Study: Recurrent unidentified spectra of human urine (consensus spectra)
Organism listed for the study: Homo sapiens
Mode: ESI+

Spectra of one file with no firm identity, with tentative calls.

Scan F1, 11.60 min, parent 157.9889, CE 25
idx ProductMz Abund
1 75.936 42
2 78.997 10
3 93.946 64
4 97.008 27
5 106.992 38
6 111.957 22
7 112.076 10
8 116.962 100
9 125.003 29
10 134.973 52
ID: Formula: undetermined. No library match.

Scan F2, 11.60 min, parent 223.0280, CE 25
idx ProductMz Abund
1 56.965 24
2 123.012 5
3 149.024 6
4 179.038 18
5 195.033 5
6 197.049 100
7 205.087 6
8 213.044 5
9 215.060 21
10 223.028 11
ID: Probably not a sample metabolite as such: calcium adduct ion, CaC6H14NO3Cl+. Confidence 0.73.

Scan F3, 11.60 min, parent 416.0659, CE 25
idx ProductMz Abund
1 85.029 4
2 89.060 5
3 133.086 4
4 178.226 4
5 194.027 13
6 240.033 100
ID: Ion C16H18NO10S+, likely [M+H]+ of C16H17NO10S; structure open. Confidence 0.83.
Peak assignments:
- 89.060 C4H9O2+
- 194.027 C9H8NO2S+
- 240.033 C10H10NO4S+ (C6H8O6 lost)

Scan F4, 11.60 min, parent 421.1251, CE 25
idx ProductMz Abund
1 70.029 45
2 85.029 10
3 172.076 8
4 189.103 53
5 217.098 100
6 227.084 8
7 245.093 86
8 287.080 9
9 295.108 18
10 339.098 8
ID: Precursor loses C6H8O6 to 245.093. By mass alone: 85.029 C4H5O2+, 70.029 C3H4NO+. Formula: undetermined. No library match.

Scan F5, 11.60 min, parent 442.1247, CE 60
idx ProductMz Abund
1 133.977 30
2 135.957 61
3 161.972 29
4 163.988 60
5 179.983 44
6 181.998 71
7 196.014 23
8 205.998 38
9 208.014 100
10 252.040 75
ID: Candidate ion formulas, none certain: C18H26ClNNaO8+, score 0.08. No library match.

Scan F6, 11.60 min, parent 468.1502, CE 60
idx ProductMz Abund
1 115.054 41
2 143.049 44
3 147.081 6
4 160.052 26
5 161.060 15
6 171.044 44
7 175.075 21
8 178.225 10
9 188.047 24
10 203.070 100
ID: Candidate ion formulas, none certain: C21H26NO11+, score 0.88. If right, neutral C21H22O11, [M+NH4]+. Assuming C21H26NO11+: fragment formulas: 203.070 C12H11O3+, 175.075 C11H11O2+, 171.044 C11H7O2+, 161.060 C10H9O2+, 147.081 C10H11O+, 143.049 C10H7O+, 115.054 C9H7+. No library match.

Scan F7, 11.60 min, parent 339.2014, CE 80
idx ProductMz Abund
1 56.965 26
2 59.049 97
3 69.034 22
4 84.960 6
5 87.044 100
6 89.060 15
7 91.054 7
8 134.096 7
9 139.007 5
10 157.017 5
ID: Ion formula probably C15H31O8+. Confidence 0.63.
Peak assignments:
- 59.049 C3H7O+
- 69.034 C4H5O+
- 87.044 C4H7O2+
- 89.060 C4H9O2+
- 91.054 C7H7+

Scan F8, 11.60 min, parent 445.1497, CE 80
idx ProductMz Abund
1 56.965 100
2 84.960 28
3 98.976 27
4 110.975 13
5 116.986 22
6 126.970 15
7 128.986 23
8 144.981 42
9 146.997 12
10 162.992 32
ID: Ion formula probably C18H28NaO11+. The selected precursor is its M+2 isotope peak.
